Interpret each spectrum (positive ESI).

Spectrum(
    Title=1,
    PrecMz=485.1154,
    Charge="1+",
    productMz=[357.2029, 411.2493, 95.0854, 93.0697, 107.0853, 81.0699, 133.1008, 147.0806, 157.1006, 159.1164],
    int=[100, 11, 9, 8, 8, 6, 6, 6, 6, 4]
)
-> Low-mass fragments fit 157.1006 C12H13+, 107.0853 C8H11+, 95.0854 C7H11+, 93.0697 C7H9+, 81.0699 C6H9+. RT 551 s.

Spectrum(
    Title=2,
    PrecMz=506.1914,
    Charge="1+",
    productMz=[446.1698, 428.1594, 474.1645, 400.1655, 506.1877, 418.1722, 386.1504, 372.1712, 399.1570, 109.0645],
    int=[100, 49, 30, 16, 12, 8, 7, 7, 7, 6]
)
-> Low-mass fragments fit 109.0645 C7H9O+. RT 552 s.

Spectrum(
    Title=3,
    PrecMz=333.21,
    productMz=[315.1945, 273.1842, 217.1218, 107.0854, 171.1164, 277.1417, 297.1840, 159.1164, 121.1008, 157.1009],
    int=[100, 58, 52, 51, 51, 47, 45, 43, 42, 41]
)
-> Low-mass fragments fit 171.1164 C13H15+, 159.1164 C12H15+, 157.1009 C12H13+, 107.0854 C8H11+. RT 553 s.

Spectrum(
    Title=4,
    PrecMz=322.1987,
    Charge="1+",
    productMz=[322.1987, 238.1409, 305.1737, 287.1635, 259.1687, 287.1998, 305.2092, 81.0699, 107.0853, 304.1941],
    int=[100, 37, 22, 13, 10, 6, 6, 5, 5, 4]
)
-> Low-mass fragments fit 107.0853 C8H11+, 81.0699 C6H9+. RT 562 s.

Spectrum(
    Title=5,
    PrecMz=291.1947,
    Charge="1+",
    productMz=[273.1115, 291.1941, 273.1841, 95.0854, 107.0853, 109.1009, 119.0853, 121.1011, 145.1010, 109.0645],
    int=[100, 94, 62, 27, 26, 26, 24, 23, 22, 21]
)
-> Low-mass fragments fit 119.0853 C9H11+, 109.1009 C8H13+, 109.0645 C7H9O+, 107.0853 C8H11+, 95.0854 C7H11+. RT 567 s.

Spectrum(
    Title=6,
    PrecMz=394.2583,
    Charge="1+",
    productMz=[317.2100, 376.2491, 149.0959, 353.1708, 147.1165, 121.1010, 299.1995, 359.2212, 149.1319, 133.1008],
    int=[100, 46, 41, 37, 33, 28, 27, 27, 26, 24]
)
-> Low-mass fragments fit 149.1319 C11H17+, 149.0959 C10H13O+, 147.1165 C11H15+. RT 569 s.

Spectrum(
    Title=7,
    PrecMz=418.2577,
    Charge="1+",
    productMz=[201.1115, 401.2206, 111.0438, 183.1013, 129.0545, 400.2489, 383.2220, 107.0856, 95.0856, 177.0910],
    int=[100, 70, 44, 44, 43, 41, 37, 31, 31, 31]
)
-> Low-mass fragments fit 129.0545 C6H9O3+, 111.0438 C6H7O2+, 107.0856 C8H11+, 95.0856 C7H11+. RT 580 s.

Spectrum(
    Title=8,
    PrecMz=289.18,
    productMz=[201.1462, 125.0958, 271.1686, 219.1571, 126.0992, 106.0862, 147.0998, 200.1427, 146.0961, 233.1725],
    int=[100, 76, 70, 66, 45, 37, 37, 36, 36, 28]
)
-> Low-mass fragments fit 125.0958 C8H13O+. RT 580 s.

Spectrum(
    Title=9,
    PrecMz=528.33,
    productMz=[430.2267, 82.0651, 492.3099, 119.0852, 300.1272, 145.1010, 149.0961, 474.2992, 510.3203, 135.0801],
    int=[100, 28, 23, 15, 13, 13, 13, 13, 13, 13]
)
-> Low-mass fragments fit 149.0961 C10H13O+, 135.0801 C9H11O+, 119.0852 C9H11+, 82.0651 C5H8N+. RT 585 s.

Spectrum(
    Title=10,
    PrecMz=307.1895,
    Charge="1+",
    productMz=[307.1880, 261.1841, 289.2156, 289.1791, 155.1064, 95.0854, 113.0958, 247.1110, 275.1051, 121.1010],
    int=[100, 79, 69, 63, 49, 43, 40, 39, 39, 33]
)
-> Low-mass fragments fit 155.1064 C9H15O2+, 113.0958 C7H13O+, 95.0854 C7H11+. RT 585 s.

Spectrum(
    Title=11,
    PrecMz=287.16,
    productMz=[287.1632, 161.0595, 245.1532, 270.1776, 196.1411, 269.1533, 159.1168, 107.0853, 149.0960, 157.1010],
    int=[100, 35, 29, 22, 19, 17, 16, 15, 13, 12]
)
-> Low-mass fragments fit 159.1168 C12H15+, 149.0960 C10H13O+, 107.0853 C8H11+. RT 587 s.

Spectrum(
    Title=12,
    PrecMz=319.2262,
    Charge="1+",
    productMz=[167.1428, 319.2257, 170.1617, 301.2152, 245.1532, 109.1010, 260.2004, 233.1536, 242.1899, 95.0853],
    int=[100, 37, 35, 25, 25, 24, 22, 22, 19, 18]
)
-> Low-mass fragments fit 167.1428 C11H19O+, 109.1010 C8H13+, 95.0853 C7H11+. RT 592 s.

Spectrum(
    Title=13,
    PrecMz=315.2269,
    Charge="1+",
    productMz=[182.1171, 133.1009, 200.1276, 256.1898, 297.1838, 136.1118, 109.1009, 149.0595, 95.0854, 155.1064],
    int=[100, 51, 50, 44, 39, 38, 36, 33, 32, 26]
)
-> Low-mass fragments fit 155.1064 C9H15O2+, 136.1118 C9H14N+, 109.1009 C8H13+, 95.0854 C7H11+. RT 597 s.

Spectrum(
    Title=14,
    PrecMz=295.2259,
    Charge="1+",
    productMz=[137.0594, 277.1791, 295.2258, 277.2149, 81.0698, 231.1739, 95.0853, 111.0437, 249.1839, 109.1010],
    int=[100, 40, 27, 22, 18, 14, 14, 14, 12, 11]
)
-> Low-mass fragments fit 111.0437 C6H7O2+, 109.1010 C8H13+, 95.0853 C7H11+, 81.0698 C6H9+. RT 599 s.

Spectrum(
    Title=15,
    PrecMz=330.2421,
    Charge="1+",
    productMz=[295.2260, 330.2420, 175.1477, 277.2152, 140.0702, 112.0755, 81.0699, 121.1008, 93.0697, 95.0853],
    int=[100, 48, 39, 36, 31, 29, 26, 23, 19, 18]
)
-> Low-mass fragments fit 140.0702 C7H10NO2+, 112.0755 C6H10NO+, 95.0853 C7H11+, 93.0697 C7H9+, 81.0699 C6H9+. RT 602 s.

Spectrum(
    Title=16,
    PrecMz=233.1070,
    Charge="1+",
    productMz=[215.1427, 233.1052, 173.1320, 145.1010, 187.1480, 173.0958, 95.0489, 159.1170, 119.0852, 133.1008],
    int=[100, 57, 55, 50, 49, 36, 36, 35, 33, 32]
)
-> Low-mass fragments fit 173.1320 C13H17+, 119.0852 C9H11+. RT 603 s.

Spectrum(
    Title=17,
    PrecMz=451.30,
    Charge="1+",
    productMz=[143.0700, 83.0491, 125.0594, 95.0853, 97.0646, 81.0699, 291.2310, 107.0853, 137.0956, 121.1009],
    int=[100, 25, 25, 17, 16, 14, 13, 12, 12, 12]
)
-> Low-mass fragments fit 143.0700 C7H11O3+, 137.0956 C9H13O+, 125.0594 C7H9O2+, 107.0853 C8H11+, 97.0646 C6H9O+, 95.0853 C7H11+, 83.0491 C5H7O+, 81.0699 C6H9+. RT 607 s.

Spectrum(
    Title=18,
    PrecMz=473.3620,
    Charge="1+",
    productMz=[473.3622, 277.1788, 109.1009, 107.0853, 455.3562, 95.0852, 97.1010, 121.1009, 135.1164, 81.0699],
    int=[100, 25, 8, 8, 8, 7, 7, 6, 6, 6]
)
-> Low-mass fragments fit 135.1164 C10H15+, 109.1009 C8H13+, 107.0853 C8H11+, 97.1010 C7H13+, 95.0852 C7H11+, 81.0699 C6H9+. RT 614 s.

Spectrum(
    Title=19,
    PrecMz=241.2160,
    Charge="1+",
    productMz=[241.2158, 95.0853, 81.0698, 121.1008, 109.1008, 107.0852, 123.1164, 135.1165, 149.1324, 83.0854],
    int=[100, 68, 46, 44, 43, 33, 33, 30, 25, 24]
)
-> Low-mass fragments fit 123.1164 C9H15+, 109.1008 C8H13+, 95.0853 C7H11+, 83.0854 C6H11+, 81.0698 C6H9+. RT 616 s.

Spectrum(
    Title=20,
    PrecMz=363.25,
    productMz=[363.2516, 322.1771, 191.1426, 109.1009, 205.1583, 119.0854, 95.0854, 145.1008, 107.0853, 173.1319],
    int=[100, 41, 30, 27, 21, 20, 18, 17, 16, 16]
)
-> Low-mass fragments fit 119.0854 C9H11+, 109.1009 C8H13+, 107.0853 C8H11+, 95.0854 C7H11+. RT 627 s.

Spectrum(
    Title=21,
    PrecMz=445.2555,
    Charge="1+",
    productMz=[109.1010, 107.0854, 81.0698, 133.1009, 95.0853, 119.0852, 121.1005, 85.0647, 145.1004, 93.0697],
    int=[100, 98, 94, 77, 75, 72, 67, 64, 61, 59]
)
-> Low-mass fragments fit 119.0852 C9H11+, 109.1010 C8H13+, 107.0854 C8H11+, 95.0853 C7H11+, 93.0697 C7H9+, 85.0647 C5H9O+, 81.0698 C6H9+. RT 627 s.

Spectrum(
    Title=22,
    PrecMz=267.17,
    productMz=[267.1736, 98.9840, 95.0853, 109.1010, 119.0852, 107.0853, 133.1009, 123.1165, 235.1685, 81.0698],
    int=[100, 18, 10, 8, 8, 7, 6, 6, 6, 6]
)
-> Low-mass fragments fit 123.1165 C9H15+, 119.0852 C9H11+, 109.1010 C8H13+, 107.0853 C8H11+, 95.0853 C7H11+, 81.0698 C6H9+. RT 628 s.

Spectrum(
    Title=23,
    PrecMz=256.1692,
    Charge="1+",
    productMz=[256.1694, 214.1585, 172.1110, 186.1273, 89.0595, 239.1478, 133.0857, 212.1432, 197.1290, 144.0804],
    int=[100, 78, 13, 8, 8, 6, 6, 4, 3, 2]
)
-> Low-mass fragments fit 172.1110 C12H14N+. RT 629 s.

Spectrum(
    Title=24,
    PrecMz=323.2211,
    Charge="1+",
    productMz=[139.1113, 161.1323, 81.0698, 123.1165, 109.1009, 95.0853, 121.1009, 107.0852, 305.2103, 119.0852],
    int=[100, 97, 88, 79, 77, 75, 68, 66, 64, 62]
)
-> Low-mass fragments fit 161.1323 C12H17+, 139.1113 C9H15O+, 123.1165 C9H15+, 119.0852 C9H11+, 109.1009 C8H13+, 107.0852 C8H11+, 95.0853 C7H11+, 81.0698 C6H9+. RT 634 s.

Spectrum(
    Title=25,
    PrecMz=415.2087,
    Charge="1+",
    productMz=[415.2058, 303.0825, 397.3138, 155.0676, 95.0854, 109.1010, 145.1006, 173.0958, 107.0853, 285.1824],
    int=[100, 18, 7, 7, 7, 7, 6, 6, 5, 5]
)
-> Low-mass fragments fit 109.1010 C8H13+, 107.0853 C8H11+, 95.0854 C7H11+. RT 635 s.

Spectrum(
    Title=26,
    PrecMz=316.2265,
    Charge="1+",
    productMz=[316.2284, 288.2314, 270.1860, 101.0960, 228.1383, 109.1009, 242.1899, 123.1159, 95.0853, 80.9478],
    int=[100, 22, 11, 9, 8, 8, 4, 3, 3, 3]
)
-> Low-mass fragments fit 123.1159 C9H15+, 109.1009 C8H13+, 101.0960 C6H13O+, 95.0853 C7H11+. RT 643 s.

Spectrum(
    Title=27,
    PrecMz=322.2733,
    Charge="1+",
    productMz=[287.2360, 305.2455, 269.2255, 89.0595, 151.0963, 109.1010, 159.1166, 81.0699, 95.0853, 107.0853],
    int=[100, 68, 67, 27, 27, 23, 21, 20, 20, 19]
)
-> Low-mass fragments fit 109.1010 C8H13+, 107.0853 C8H11+, 95.0853 C7H11+, 89.0595 C4H9O2+, 81.0699 C6H9+. RT 644 s.

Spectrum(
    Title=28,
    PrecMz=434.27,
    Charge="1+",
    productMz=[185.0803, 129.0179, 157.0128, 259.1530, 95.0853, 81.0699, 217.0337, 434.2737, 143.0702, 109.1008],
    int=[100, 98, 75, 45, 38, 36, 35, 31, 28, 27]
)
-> Low-mass fragments fit 157.0128 C6H5O5+, 143.0702 C7H11O3+, 109.1008 C8H13+, 95.0853 C7H11+, 81.0699 C6H9+. RT 647 s.

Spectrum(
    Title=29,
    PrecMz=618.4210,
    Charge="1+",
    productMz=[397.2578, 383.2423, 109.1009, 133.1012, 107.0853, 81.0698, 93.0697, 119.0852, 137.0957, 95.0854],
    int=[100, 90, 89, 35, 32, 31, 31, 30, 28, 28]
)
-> Low-mass fragments fit 137.0957 C9H13O+, 119.0852 C9H11+, 109.1009 C8H13+, 107.0853 C8H11+, 95.0854 C7H11+, 93.0697 C7H9+, 81.0698 C6H9+. RT 647 s.

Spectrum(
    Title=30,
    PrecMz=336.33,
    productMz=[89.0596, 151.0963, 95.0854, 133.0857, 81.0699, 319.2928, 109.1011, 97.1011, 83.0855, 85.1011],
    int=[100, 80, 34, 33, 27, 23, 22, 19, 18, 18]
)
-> Low-mass fragments fit 109.1011 C8H13+, 97.1011 C7H13+, 95.0854 C7H11+, 89.0596 C4H9O2+, 85.1011 C6H13+, 83.0855 C6H11+, 81.0699 C6H9+. RT 654 s.

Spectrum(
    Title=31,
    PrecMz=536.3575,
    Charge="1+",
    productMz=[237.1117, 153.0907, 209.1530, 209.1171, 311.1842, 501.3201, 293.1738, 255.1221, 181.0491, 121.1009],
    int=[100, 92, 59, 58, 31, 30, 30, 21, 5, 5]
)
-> No confident match or formula. RT 658 s.

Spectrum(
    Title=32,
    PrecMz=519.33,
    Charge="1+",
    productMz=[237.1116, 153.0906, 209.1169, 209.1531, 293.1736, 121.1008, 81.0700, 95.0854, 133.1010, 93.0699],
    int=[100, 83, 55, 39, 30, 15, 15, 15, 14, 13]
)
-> Low-mass fragments fit 95.0854 C7H11+, 93.0699 C7H9+, 81.0700 C6H9+. RT 659 s.

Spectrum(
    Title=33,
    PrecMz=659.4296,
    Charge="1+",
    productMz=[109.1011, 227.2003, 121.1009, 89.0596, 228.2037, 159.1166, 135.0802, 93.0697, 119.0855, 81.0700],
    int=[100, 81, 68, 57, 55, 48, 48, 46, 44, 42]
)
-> Low-mass fragments fit 159.1166 C12H15+, 135.0802 C9H11O+, 119.0855 C9H11+, 109.1011 C8H13+, 93.0697 C7H9+, 89.0596 C4H9O2+, 81.0700 C6H9+. RT 660 s.

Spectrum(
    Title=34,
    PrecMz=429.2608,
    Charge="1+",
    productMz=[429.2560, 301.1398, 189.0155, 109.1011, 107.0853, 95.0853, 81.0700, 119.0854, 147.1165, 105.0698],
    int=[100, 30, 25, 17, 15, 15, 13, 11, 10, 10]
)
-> Low-mass fragments fit 147.1165 C11H15+, 119.0854 C9H11+, 109.1011 C8H13+, 107.0853 C8H11+, 105.0698 C8H9+, 95.0853 C7H11+, 81.0700 C6H9+. RT 660 s.
